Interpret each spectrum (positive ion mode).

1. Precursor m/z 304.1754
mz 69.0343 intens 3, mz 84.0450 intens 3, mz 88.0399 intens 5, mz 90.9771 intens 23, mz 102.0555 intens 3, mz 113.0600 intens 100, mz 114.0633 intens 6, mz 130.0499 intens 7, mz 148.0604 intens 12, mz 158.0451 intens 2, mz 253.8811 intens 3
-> [M+NH4]+ of C14H22O6; best candidate, uncertain: C=C(C)C(=O)OCCOCCOCCOC(=O)C(=C)C. Retention 261 s.
Fragment ions: 113.0600 C6H9O2+
Chance of each structure for C14H22O6 [M+NH4]+: C=C(C)C(=O)OCCOCCOCCOC(=O)C(=C)C, p=0.68 | CC=CC(=O)OCCOCCOCCOC(=O)C=CC, p=0.04 | C=C(C)C(=O)OC(C)OCCOC(C)OC(=O)C(=C)C, p=0.03 | C=C(C)C(=O)OC(C)OC(C)OC(C)OC(=O)C(=C)C, p=0.03 | other, p=0.22

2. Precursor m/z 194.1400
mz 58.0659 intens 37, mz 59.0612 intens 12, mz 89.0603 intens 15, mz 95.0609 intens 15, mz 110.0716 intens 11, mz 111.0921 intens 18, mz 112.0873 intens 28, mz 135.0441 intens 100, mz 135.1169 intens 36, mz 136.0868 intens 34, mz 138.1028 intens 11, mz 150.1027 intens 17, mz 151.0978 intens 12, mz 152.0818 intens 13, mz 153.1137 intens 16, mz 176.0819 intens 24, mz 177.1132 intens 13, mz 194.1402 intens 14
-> C9H16N5+; most likely C9H15N5 as [M+H]+. No structure assigned. Retention 492 s.
Fragment ions: 194.1402 C9H16N5+ (precursor) | 153.1137 C7H13N4+ | 151.0978 C7H11N4+ | 150.1027 C8H12N3+ | 138.1028 C7H12N3+ | 136.0868 C7H10N3+ | 112.0873 C5H10N3+ | 111.0921 C6H11N2+ | 110.0716 C5H8N3+ | 95.0609 C5H7N2+ | 59.0612 C2H7N2+ | 58.0659 C3H8N+
Chance of each structure for C9H15N5 [M+H]+: Alvameline, CCn1nnc(C2=CCCN(C)C2)n1, p=0.10 | other, p=0.90

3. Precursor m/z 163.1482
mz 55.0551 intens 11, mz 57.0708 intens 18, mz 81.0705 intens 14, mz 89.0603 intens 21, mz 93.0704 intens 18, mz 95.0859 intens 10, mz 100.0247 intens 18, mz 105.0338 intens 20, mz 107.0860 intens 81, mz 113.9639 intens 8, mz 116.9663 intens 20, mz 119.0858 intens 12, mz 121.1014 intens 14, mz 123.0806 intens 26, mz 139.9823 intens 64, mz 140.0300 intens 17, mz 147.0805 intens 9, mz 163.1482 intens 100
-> Ion formula C12H19+; adduct and structure open. Retention 184 s.

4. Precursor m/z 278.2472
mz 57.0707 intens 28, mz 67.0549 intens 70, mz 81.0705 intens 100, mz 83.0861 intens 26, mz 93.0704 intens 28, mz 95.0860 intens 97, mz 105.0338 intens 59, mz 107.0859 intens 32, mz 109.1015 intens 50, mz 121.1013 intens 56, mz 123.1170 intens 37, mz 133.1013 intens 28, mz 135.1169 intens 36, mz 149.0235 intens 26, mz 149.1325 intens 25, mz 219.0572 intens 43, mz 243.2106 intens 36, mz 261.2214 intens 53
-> Likely the lipid FA 18:3 amide (C18H31NO, [M+H]+). Retention 302 s.
Fragment ions: 261.2214 C18H29O+ | 243.2106 C18H27+ | 149.1325 C11H17+ | 135.1169 C10H15+ | 133.1013 C10H13+ | 123.1170 C9H15+ | 121.1013 C9H13+ | 109.1015 C8H13+ | 107.0859 C8H11+ | 105.0338 C7H5O+ | 95.0860 C7H11+ | 93.0704 C7H9+ | 83.0861 C6H11+ | 81.0705 C6H9+ | 67.0549 C5H7+ | 57.0707 C4H9+

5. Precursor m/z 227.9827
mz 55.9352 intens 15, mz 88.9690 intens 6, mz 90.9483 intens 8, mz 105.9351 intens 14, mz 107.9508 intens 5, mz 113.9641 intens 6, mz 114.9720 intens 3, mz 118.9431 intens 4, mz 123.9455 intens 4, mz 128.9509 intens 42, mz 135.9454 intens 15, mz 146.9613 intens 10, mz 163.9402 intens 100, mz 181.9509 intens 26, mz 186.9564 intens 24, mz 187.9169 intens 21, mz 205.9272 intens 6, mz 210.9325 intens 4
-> Likely inorganic or metal-containing ion. Retention 593 s.

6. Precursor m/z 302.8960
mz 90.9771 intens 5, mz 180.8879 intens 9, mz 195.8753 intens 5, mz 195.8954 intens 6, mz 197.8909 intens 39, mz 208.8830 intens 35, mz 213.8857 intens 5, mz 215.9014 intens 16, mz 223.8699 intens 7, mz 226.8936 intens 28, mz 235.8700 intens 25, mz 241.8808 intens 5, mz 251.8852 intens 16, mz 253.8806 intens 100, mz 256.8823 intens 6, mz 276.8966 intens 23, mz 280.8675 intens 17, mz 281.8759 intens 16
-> Likely inorganic or metal-containing ion. Retention 512 s.

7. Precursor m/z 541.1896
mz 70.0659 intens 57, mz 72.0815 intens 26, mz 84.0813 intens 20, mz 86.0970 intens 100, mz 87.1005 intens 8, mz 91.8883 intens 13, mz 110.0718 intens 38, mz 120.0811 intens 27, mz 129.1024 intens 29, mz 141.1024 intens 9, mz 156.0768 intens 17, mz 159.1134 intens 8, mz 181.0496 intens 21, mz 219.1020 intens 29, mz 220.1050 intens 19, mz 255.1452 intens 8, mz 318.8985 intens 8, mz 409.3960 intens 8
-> Fragments with one fitting formula: 159.1134 C7H15N2O2+, 156.0768 C6H10N3O2+, 141.1024 C7H13N2O+, 129.1024 C6H13N2O+, 120.0811 C8H10N+, 110.0718 C5H8N3+, 86.0970 C5H12N+, 84.0813 C5H10N+. Often a marker: 120.0811 (phenylalanine immonium), 110.0718 (histidine immonium), 86.0970 (leucine or isoleucine immonium); isomers are possible. Formula: undetermined. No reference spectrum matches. Retention 160 s.

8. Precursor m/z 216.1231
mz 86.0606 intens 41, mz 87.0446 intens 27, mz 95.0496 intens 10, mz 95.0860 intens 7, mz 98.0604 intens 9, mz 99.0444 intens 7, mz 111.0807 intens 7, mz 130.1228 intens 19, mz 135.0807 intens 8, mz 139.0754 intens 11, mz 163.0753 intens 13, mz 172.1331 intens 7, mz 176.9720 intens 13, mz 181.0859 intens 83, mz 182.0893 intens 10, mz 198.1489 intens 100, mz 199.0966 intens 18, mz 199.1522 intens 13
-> Ion formula C10H18NO4+; adduct and structure open. Retention 133 s.
Fragment ions: 199.0966 C10H15O4+ | 181.0859 C10H13O3+ | 172.1331 C9H18NO2+ | 163.0753 C10H11O2+ | 139.0754 C8H11O2+ | 135.0807 C9H11O+ | 111.0807 C7H11O+ | 99.0444 C5H7O2+ | 95.0860 C7H11+ | 95.0496 C6H7O+ | 87.0446 C4H7O2+

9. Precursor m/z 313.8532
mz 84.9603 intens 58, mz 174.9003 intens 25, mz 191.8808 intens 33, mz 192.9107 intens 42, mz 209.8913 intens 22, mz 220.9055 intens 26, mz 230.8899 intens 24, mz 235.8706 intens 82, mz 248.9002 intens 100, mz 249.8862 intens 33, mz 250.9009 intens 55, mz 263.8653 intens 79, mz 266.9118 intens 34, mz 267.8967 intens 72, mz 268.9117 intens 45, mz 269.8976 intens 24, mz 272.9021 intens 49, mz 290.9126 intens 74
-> Likely inorganic or metal-containing ion. Retention 500 s.

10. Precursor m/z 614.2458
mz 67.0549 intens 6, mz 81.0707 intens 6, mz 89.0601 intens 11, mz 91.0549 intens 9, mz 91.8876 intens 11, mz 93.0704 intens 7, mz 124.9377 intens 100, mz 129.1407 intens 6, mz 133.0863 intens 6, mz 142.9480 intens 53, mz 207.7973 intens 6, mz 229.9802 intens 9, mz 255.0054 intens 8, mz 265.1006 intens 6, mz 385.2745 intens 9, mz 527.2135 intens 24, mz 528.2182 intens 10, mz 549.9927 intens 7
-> Fragments with one fitting formula: 133.0863 C6H13O3+, 93.0704 C7H9+, 91.0549 C7H7+, 89.0601 C4H9O2+. Formula: undetermined. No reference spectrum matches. Retention 300 s.

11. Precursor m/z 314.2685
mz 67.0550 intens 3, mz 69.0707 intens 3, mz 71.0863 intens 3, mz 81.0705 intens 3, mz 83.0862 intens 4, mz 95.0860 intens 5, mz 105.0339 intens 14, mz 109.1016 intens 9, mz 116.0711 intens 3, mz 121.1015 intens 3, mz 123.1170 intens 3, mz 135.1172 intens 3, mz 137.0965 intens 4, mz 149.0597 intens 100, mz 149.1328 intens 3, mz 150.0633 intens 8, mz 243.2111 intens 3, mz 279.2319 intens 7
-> Ion formula C18H36NO3+; adduct and structure open. Retention 323 s.

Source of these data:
Species: Homo sapiens
Mass spectrometer: Q Exactive
Study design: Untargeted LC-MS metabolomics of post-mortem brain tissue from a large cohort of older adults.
Material: brain tissue
Data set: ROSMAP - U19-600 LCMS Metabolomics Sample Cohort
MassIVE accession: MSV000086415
